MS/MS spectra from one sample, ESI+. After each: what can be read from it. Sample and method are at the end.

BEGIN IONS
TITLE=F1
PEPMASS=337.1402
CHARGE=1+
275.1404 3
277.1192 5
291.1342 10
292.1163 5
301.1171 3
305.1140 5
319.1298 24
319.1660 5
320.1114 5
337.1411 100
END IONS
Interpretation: Mass differences fit H2O to 319.1298, CH4O to 305.1140, CH2O2 to 291.1342, C2H4O2 to 277.1192. Ranked ion formulas (unconfirmed): C19H22NaO4+, score 0.09. Eluted at 2.8 min.

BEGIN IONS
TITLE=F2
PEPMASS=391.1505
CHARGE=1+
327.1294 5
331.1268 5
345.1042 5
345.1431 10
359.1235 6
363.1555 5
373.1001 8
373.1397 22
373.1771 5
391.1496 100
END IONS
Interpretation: Reads as metal adduct ion. Eluted at 2.8 min.

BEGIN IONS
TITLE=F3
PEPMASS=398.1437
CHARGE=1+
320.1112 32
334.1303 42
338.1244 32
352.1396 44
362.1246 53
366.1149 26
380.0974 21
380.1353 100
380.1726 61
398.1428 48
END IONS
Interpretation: Tentative composition C18H24NO9+. The call may need more than this one scan. Eluted at 2.8 min.

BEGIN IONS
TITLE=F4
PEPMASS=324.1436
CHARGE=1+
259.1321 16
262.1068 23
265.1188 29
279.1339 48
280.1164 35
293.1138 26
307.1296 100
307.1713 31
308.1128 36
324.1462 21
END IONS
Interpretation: Tentative composition C16H22NO6+. The call may need more than this one scan. Eluted at 2.9 min.

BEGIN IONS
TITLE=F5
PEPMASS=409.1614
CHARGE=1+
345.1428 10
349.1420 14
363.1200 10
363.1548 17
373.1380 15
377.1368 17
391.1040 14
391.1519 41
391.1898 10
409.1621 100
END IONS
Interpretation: Tentative composition C22H26NaO6+. This scan alone may not settle the call. Eluted at 2.9 min.

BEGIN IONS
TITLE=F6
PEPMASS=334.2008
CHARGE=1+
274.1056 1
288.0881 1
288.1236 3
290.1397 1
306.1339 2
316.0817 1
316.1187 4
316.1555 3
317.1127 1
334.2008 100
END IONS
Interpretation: Tentative composition C19H28NO4+. The call may need more than this one scan. Eluted at 2.9 min.

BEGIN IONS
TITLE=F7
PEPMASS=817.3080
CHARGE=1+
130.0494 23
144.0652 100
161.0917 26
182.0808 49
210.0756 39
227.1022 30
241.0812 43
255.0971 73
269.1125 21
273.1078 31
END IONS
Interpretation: Low-mass fragments fit 161.0917 C6H13N2O3+, 144.0652 C6H10NO3+, 130.0494 C5H8NO3+. Eluted at 3.0 min.

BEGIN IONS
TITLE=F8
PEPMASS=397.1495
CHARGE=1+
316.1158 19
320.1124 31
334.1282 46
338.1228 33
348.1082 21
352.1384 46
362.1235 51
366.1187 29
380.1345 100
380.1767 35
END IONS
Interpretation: Reads as metal adduct ion. This scan alone may not settle the call. Eluted at 3.0 min.

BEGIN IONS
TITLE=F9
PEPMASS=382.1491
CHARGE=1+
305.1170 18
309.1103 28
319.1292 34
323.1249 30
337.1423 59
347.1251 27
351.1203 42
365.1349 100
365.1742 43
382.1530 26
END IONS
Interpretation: Reads as metal adduct ion. Eluted at 3.0 min.

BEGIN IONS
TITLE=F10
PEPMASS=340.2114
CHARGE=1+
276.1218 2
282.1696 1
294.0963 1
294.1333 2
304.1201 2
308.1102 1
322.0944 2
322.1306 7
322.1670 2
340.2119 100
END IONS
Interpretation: Likely calcium adduct ion: CaC12H34N3O5+. Eluted at 3.0 min.

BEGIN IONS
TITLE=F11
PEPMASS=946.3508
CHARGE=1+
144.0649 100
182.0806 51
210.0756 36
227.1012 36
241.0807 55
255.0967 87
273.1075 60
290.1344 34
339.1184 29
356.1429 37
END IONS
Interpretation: Low-mass fragments fit 144.0649 C6H10NO3+. Eluted at 3.1 min.

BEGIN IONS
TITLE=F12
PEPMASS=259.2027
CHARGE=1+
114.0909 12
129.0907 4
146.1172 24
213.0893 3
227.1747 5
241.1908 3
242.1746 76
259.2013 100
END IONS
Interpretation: Mass differences fit NH3 to 242.1746. Low-mass fragments fit 146.1172 C7H16NO2+, 129.0907 C7H13O2+, 114.0909 C6H12NO+. Eluted at 3.1 min.

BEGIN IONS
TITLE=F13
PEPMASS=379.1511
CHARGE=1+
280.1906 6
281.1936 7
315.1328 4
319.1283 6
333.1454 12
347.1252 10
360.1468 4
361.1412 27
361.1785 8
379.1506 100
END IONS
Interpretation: Tentative composition C21H24NaO5+. This scan alone may not settle the call. Eluted at 3.1 min.

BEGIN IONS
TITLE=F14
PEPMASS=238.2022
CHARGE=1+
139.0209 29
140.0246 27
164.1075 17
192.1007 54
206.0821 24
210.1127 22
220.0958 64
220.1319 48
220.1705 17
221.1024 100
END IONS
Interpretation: No annotation. Eluted at 3.1 min.

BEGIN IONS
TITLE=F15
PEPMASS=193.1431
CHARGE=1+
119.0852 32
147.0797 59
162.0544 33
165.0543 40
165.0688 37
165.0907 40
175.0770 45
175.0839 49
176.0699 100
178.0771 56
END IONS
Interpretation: Not annotated. Eluted at 3.1 min.

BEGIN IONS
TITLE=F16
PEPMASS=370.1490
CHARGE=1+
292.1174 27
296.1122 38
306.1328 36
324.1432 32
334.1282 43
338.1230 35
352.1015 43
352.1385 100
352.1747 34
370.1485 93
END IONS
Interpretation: Tentative composition C17H24NO8+. Eluted at 3.1 min.
Fragment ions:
  370.1485 C17H24NO8+ (precursor)
  352.1385 C17H22NO7+ (H2O lost)
  338.1230 C16H20NO7+ (CH4O lost)
  334.1282 C17H20NO6+ (2 H2O lost)
  324.1432 C16H22NO6+ (CH2O2 lost)
  306.1328 C16H20NO5+ (CH2O2 + H2O lost)
  296.1122 C14H18NO6+ (C3H6O2 lost)
  292.1174 C15H18NO5+ (C2H6O3 lost)

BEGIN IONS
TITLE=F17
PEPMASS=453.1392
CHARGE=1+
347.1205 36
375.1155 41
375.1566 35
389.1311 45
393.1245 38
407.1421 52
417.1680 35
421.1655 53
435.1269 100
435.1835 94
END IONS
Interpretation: Mass differences fit H2O to 435.1269. Eluted at 3.2 min.

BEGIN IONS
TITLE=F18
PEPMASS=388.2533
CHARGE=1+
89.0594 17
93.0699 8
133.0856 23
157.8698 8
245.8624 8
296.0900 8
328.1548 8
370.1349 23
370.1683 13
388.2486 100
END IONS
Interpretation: Tentative composition C16H38NO9+. Eluted at 3.2 min.

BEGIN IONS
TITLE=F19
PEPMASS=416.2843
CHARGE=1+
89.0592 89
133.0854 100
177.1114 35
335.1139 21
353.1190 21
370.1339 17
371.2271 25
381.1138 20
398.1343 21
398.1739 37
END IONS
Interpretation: Tentative composition C18H42NO9+. Eluted at 3.2 min.
Ranked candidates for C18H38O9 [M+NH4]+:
  3,6,9,12,15,18,21,24-octaoxahexacosan-1-ol, CCOCCOCCOCCOCCOCCOCCOCCOCCO: 0.30
  other: 0.70
Fragment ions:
  371.2271 C16H35O9+ (C2H7N lost)
  177.1114 C8H17O4+
  133.0854 C6H13O3+
  89.0592 C4H9O2+

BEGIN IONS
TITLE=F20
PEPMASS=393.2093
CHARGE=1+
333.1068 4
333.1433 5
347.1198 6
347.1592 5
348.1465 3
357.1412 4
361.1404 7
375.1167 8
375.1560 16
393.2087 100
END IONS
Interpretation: Tentative composition C16H34NaO9+. Another ion of the same compound would help confirm this. Eluted at 3.2 min.

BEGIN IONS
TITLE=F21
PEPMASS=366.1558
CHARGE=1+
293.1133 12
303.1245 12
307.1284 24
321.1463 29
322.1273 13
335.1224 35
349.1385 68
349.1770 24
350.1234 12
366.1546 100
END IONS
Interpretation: Tentative composition C19H20N5O3+. This scan alone may not settle the call. Eluted at 3.3 min.

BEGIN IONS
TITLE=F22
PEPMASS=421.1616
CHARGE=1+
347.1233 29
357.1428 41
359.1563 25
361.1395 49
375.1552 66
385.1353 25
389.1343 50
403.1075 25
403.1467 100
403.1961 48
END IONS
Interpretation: Mass differences fit CH4O to 389.1343, CH2O2 to 375.1552, C2H4O2 to 361.1395. Eluted at 3.3 min.

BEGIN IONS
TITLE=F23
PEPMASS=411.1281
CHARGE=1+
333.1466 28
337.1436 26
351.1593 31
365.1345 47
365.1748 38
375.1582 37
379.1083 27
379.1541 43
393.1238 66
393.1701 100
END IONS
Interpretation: Tentative composition C19H23O10+. The call may need more than this one scan. Eluted at 3.3 min.

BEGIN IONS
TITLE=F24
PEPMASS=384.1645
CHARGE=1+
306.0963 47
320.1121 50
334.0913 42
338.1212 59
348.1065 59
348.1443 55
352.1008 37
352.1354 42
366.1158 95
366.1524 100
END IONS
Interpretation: Mass differences fit H2O to 366.1524, C2H6O to 338.1212. Eluted at 3.3 min.

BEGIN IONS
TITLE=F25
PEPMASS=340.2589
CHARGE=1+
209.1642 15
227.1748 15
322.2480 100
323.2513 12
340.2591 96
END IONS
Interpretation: Likely O=C1CCCCCNC(=O)CCCCCNC(=O)CCCCCN1 (C18H33N3O3, [M+H]+). Class: Lactams. Eluted at 3.4 min.
Ranked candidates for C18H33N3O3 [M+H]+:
  O=C1CCCCCNC(=O)CCCCCNC(=O)CCCCCN1: 0.75
  other: 0.25
Fragment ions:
  340.2591 C18H34N3O3+ (precursor)
  322.2480 C18H32N3O2+ (H2O lost)
  227.1748 C12H23N2O2+ (C6H11NO lost)
  209.1642 C12H21N2O+ (C6H13NO2 lost)

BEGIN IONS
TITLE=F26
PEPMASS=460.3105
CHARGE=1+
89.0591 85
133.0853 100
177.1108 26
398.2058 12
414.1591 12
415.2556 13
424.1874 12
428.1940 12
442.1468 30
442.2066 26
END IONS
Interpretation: Likely formula C20H42O10 ([M+NH4]+, ion C20H46NO10+). Class: Organooxygen compounds. Eluted at 3.4 min.
Ranked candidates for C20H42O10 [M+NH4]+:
  PEG-10EO, CCOCCOCCOCCOCCOCCOCCOCCOCCOCCO: 0.19
  OCCOCCOCCOCCOCCCCOCCOCCOCCOCCO: 0.05
  OCCOCCOCCOCCCCOCCOCCOCCOCCOCCO (in silico): 0.04
  other: 0.72
Fragment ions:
  177.1108 C8H17O4+
  133.0853 C6H13O3+
  89.0591 C4H9O2+

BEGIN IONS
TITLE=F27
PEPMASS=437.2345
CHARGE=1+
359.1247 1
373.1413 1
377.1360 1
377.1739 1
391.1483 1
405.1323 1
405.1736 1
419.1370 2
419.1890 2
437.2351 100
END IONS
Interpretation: Ion formula C18H38NaO10+; adduct and structure open. Another ion of the same compound would help confirm this. Eluted at 3.5 min.

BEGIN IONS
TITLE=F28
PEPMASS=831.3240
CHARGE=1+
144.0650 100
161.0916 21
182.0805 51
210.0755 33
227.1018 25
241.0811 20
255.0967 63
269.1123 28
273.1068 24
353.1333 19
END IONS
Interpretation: Tentative composition C34H51N6O18+. Eluted at 3.5 min.
Fragment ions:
  273.1068 C11H17N2O6+
  269.1123 C12H17N2O5+
  255.0967 C11H15N2O5+
  241.0811 C10H13N2O5+
  227.1018 C10H15N2O4+
  210.0755 C10H12NO4+
  182.0805 C9H12NO3+
  161.0916 C6H13N2O3+
  144.0650 C6H10NO3+

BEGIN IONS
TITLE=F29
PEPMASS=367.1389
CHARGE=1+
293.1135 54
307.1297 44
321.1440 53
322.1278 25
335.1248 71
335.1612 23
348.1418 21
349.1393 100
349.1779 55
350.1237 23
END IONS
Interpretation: Tentative composition C18H23O8+. This scan alone may not settle the call. Eluted at 3.5 min.

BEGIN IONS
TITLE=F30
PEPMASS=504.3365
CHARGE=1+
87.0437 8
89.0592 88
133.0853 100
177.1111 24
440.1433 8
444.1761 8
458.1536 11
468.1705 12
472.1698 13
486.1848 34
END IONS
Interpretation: Likely formula C22H46O11 ([M+NH4]+, ion C22H50NO11+). Class: Organooxygen compounds. This scan alone may not settle the call. Eluted at 3.7 min.
Ranked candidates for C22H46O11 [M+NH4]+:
  CCOCCOCCOCCOCCOCCOCCOCCOCCOCCOCCO: 0.07
  OCCOCCOCCOCCOCCCCOCCOCCOCCOCCOCCO: 0.05
  other: 0.88
Fragment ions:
  177.1111 C8H17O4+
  133.0853 C6H13O3+
  89.0592 C4H9O2+
  87.0437 C4H7O2+

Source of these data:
Source given for the study: environmental samples
MS platform: Q Exactive
Setting: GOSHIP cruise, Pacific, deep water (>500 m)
Material: deep seawater dissolved organic matter
Title: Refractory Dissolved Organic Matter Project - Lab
Tags: dissolved organic matter
MassIVE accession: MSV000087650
